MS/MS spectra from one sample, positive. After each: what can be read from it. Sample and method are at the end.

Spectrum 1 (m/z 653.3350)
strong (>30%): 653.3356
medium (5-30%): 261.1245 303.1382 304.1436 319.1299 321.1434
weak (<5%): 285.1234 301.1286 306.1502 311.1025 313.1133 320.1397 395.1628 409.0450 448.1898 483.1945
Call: Tentative composition C28H54NaO15+. Another ion of the same compound would help confirm this. tR 3.4 min.

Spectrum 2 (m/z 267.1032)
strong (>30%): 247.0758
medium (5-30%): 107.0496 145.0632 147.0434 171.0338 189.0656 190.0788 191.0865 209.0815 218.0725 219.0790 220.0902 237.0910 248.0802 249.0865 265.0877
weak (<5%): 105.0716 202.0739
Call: Composition C17H15O3+; not identified further. Possibly formed in the source. tR 3.5 min.

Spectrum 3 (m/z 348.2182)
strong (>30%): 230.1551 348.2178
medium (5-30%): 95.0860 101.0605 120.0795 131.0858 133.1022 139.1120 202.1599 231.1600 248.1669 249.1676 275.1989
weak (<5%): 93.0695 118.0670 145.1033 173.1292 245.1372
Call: Composition C20H30NO4+; not identified further. A better scan would help confirm this. tR 3.8 min.
Assigned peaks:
- 93.0695 C7H9+
- 95.0860 C7H11+
- 101.0605 C5H9O2+
- 118.0670 C8H8N+
- 131.0858 C10H11+
- 133.1022 C10H13+
- 139.1120 C9H15O+
- 145.1033 C11H13+
- 202.1599 C14H20N+ (loss of C6H10O4)
- 230.1551 C15H20NO+ (loss of C5H10O3)
- 248.1669 C15H22NO2+ (loss of C5H8O2)
- 348.2178 C20H30NO4+ precursor

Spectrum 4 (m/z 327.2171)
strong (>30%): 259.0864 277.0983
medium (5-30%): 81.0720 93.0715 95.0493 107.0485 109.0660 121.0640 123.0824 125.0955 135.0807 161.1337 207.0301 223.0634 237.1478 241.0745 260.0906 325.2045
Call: Tentative composition C18H31O5+. Much of the strong signal is not assigned to this ion. tR 4.0 min.

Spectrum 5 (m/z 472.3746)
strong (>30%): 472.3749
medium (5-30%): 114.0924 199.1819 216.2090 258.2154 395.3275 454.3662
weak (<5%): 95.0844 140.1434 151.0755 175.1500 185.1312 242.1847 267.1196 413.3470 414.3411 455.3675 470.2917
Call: C25H50N3O5+; most likely C25H49N3O5 as [M+H]+. No structure assigned. A better scan would help confirm this. tR 4.1 min.
Assigned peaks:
- 114.0924 C6H12NO+
- 140.1434 C9H18N+
- 151.0755 C9H11O2+
- 175.1500 C13H19+
- 199.1819 C11H23N2O+
- 216.2090 C11H26N3O+
- 395.3275 C23H43N2O3+ (loss of C2H7NO2)
- 454.3662 C25H48N3O4+ (loss of H2O)
- 472.3749 C25H50N3O5+ precursor

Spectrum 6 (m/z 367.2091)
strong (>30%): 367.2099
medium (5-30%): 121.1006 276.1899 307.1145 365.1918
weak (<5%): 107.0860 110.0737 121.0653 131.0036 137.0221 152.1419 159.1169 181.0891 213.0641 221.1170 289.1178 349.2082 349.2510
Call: Tentative composition C18H32NaO6+. A better scan would help confirm this. tR 4.1 min.

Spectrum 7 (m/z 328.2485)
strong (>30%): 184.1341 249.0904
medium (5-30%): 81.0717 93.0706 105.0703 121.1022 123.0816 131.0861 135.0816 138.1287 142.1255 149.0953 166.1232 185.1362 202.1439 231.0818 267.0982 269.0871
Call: Tentative composition C18H34NO4+. tR 4.2 min.
Assigned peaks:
- 93.0706 C7H9+
- 105.0703 C8H9+
- 121.1022 C9H13+
- 123.0816 C8H11O+
- 131.0861 C10H11+ (loss of C8H23NO4)
- 135.0816 C9H11O+ (loss of C9H23NO3)
- 166.1232 C10H16NO+ (loss of C8H18O3)
- 184.1341 C10H18NO2+ (loss of C8H16O2)
- 202.1439 C10H20NO3+ (loss of C8H14O)

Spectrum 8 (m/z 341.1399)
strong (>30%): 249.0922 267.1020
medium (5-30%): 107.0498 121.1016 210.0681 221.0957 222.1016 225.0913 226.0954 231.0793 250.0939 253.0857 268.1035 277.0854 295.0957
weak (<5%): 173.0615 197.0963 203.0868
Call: C20H21O5+; most likely C20H20O5 as [M+H]+. No structure assigned. tR 4.5 min.
Assigned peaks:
- 107.0498 C7H7O+
- 121.1016 C9H13+
- 173.0615 C11H9O2+ (loss of C9H12O3)
- 197.0963 C14H13O+ (loss of C6H8O4)
- 203.0868 C16H11+ (loss of C4H10O5)
- 225.0913 C15H13O2+ (loss of C5H8O3)
- 249.0922 C17H13O2+ (loss of C3H8O3)
- 267.1020 C17H15O3+ (loss of C3H6O2)

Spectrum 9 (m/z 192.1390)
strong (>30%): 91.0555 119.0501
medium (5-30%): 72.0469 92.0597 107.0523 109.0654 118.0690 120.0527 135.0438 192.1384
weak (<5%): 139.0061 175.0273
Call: Composition C12H18NO+; not identified further. A better scan would help confirm this. tR 4.7 min.
Assigned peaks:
- 91.0555 C7H7+ (loss of C5H11NO)
- 109.0654 C7H9O+ (loss of C5H9N)
- 119.0501 C8H7O+ (loss of C4H11N)
- 192.1384 C12H18NO+ precursor

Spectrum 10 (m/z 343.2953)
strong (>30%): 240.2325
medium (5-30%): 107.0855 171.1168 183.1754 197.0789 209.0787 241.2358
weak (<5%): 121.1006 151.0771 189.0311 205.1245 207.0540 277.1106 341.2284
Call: Composition C19H39N2O3+; not identified further. A better scan would help confirm this. tR 5.2 min.
Assigned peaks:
- 107.0855 C8H11+
- 151.0771 C9H11O2+ (loss of C10H28N2O)
- 171.1168 C13H15+ (loss of C6H24N2O3)
- 183.1754 C12H23O+ (loss of C7H16N2O2)
- 240.2325 C15H30NO+ (loss of C4H9NO2)

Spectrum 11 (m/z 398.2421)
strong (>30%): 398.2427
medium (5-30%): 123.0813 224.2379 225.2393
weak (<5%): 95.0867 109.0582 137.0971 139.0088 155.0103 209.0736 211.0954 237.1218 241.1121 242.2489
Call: Tentatively CC(C)(C)C(=O)Nc1cc(NC(=O)C(C)(C)C)cc(NC(=O)C(C)(C)C)c1 (C21H33N3O3, [M+Na]+). Another ion of the same compound would help confirm this. tR 5.6 min.
Assigned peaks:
- 95.0867 C7H11+
- 123.0813 C8H11O+
- 137.0971 C9H13O+
- 209.0736 C13H9N2O+ (loss of C8H24NNaO2)
- 224.2379 C15H30N+ (loss of C6H3N2NaO3)
- 398.2427 C21H33N3NaO3+ precursor

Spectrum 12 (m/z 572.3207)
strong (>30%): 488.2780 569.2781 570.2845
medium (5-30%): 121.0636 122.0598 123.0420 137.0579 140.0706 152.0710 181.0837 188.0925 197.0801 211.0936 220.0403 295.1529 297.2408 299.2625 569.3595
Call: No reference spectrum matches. No formula scored well. tR 5.8 min.

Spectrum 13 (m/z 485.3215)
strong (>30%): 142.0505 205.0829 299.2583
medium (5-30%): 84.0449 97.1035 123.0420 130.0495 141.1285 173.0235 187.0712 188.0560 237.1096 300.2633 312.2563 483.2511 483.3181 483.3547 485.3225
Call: C25H45N2O7+; most likely C25H44N2O7 as [M+H]+. No structure assigned. A better scan would help confirm this. tR 6.0 min.
Assigned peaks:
- 84.0449 C4H6NO+
- 141.1285 C9H17O+
- 142.0505 C6H8NO3+
- 187.0712 C7H11N2O4+
- 188.0560 C7H10NO5+
- 205.0829 C7H13N2O5+
- 299.2583 C18H35O3+ (loss of C7H10N2O4)
- 312.2563 C18H34NO3+ (loss of C7H11NO4)

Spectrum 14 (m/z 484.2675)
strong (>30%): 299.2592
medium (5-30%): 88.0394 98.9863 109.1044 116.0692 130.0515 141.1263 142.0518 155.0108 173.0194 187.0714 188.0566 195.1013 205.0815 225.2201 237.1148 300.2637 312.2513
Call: A weak lead: LPS 15:0, C21H42NO9P, [M+H]+. A better scan would help confirm this. tR 6.1 min.
Assigned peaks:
- 88.0394 C3H6NO2+
- 130.0515 C5H8NO3+
- 142.0518 C6H8NO3+
- 155.0108 C3H8O5P+
- 188.0566 C7H10NO5+
- 299.2592 C18H35O3+ (loss of C3H8NO6P)

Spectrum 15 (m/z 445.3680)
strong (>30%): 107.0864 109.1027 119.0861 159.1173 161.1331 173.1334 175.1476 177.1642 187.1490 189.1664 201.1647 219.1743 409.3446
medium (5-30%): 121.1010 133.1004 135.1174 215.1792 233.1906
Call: C29H49O3+; most likely C29H48O3 as [M+H]+. No structure assigned. tR 6.1 min.
Assigned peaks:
- 107.0864 C8H11+
- 109.1027 C8H13+
- 119.0861 C9H11+
- 121.1010 C9H13+
- 135.1174 C10H15+
- 159.1173 C12H15+
- 161.1331 C12H17+
- 173.1334 C13H17+
- 177.1642 C13H21+
- 187.1490 C14H19+
- 189.1664 C14H21+
- 201.1647 C15H21+
- 219.1743 C15H23O+
- 233.1906 C16H25O+

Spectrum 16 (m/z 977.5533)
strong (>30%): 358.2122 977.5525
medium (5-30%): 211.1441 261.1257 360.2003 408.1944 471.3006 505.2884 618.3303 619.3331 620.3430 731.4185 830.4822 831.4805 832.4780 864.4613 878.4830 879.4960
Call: Tentatively Cyclolinopeptide E, CCC(C)C1NC(=O)C(Cc2ccccc2)NC(=O)C(C(C)CC)NC(=O)C2CCCN2C(=O)C(Cc2ccccc2)NC(=O)C(C(C)C)NC(=O)C(C(C)CC)NC(=O)C(CC[S+](C)[O-])NC1=O or a related isomer (C51H76N8O9S, [M+H]+). A better scan would help confirm this. tR 6.2 min.
Chance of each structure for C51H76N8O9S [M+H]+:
- CCC(C)C1N=C(O)C(Cc2ccccc2)N=C(O)C(CC(C)C)N=C(O)C2CCCN2C(=O)C(Cc2ccccc2)N=C(O)C(C(C)C)N=C(O)C(CC(C)C)N=C(O)C(CC[S+](C)[O-])N=C1O, p=0.30
- Cyclolinopeptide E, CCC(C)C1NC(=O)C(Cc2ccccc2)NC(=O)C(C(C)CC)NC(=O)C2CCCN2C(=O)C(Cc2ccccc2)NC(=O)C(C(C)C)NC(=O)C(C(C)CC)NC(=O)C(CC[S+](C)[O-])NC1=O, p=0.08
- something else, p=0.62
Assigned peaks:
- 864.4613 C46H66N5O9S+ (loss of C5H11N3)
- 878.4830 C47H68N5O9S+ (loss of C4H9N3)
- 977.5525 C51H77N8O9S+ precursor

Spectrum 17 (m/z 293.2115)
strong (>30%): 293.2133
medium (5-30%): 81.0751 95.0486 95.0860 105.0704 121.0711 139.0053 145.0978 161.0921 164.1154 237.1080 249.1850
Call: Composition C18H29O3+; not identified further. A better scan would help confirm this. tR 6.2 min.

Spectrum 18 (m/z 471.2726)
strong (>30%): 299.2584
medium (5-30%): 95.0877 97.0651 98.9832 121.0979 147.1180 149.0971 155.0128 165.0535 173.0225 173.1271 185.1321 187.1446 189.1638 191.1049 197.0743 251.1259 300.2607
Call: Probably LPG 15:0, C21H43O9P, as [M+H]+. tR 6.3 min.
Assigned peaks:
- 97.0651 C6H9O+
- 147.1180 C11H15+
- 149.0971 C10H13O+
- 173.0225 C3H10O6P+
- 189.1638 C14H21+
- 299.2584 C18H35O3+ (loss of C3H9O6P)

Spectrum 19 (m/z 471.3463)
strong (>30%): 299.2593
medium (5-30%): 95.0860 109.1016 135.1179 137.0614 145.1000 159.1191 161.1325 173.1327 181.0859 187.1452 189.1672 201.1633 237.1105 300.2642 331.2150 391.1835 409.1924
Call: Tentative composition C30H47O4+. Likely class: Prenol lipids. tR 6.3 min.
Assigned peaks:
- 95.0860 C7H11+
- 109.1016 C8H13+
- 135.1179 C10H15+
- 137.0614 C8H9O2+
- 161.1325 C12H17+
- 173.1327 C13H17+
- 181.0859 C10H13O3+
- 299.2593 C18H35O3+ (loss of C12H12O)

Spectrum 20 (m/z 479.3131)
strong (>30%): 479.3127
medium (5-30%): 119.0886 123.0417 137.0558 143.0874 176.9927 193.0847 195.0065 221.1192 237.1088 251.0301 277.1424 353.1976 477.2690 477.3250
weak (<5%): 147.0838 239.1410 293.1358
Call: Tentative composition C29H44NaO4+. Another ion of the same compound would help confirm this. tR 6.5 min.

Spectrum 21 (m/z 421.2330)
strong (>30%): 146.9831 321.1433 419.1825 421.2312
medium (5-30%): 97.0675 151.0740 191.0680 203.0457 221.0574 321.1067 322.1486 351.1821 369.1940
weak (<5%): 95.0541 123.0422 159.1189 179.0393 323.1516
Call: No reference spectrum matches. No formula scored well. Low-mass fragments fit 159.1189 C12H15+. tR 6.7 min.

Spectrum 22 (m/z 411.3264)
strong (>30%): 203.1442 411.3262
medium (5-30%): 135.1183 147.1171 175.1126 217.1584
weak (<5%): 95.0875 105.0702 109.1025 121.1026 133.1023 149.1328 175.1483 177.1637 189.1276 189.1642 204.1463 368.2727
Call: Tentative composition C28H43O2+. A better scan would help confirm this. tR 7.4 min.
Assigned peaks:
- 105.0702 C8H9+
- 109.1025 C8H13+
- 121.1026 C9H13+
- 133.1023 C10H13+
- 135.1183 C10H15+
- 147.1171 C11H15+
- 149.1328 C11H17+
- 175.1126 C12H15O+
- 175.1483 C13H19+
- 177.1637 C13H21+
- 189.1276 C13H17O+
- 189.1642 C14H21+
- 203.1442 C14H19O+
- 368.2727 C25H36O2+•
- 411.3262 C28H43O2+ precursor

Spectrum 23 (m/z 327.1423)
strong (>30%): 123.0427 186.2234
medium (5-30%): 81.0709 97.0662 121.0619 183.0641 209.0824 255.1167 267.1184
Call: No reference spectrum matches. No formula scored well. Low-mass fragments fit 97.0662 C6H9O+, 81.0709 C6H9+. tR 7.5 min.

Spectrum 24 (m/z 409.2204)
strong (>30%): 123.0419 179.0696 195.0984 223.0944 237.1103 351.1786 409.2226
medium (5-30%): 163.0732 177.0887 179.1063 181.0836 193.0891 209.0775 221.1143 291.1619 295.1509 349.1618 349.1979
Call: Tentative composition C20H34NaO7+. tR 9.7 min.
Assigned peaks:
- 163.0732 C8H12NaO2+
- 177.0887 C9H14NaO2+
- 179.0696 C8H12NaO3+
- 179.1063 C9H16NaO2+
- 181.0836 C8H14NaO3+
- 223.0944 C10H16NaO4+ (loss of C10H18O3)
- 291.1619 C17H23O4+ (loss of C3H11NaO3)
- 351.1786 C17H28NaO6+ (loss of C3H6O)
- 409.2226 C20H34NaO7+ precursor

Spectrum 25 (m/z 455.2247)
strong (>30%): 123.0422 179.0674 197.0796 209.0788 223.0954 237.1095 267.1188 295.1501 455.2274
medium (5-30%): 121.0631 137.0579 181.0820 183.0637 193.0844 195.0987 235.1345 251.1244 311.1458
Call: C21H36NaO9+; most likely C21H36O9 as [M+Na]+. No structure assigned. tR 12.0 min.
Assigned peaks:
- 121.0631 C6H10NaO+
- 137.0579 C6H10NaO2+
- 183.0637 C7H12NaO4+
- 193.0844 C9H14NaO3+
- 197.0796 C8H14NaO4+
- 209.0788 C9H14NaO4+
- 223.0954 C10H16NaO4+
- 235.1345 C14H19O3+
- 455.2274 C21H36NaO9+ precursor

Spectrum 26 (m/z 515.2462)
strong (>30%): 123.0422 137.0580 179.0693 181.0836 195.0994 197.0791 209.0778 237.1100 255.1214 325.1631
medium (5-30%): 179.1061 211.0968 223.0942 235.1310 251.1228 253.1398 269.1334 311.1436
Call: Tentative composition C21H35N6O9+. The call may need more than this one scan. tR 12.1 min.
Assigned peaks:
- 179.0693 C6H7N6O+
- 179.1061 C7H11N6+
- 209.0778 C6H13N2O6+

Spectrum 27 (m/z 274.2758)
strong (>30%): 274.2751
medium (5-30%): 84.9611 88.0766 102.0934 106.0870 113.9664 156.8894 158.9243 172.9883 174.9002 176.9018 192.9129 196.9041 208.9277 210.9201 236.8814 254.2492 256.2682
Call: Tentative composition C16H36NO2+. tR 12.2 min.

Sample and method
Sample origin: Rhinoceros unicornis
Instrument: maXis
Study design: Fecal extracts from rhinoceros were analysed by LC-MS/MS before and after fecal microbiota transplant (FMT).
Preparation in this study: Fecal samples extracted with standard methanol extraction; Bruker maXis Impact QTOF, C18 reversed-phase UHPLC, positive polarity LC-MS/MS.
Sample: method: maXis C18 UHPLC positive; material: feces; extract: methanol
Study: SD Zoo - Rhino FMT - Maxis
Tags: Rhino, fecal
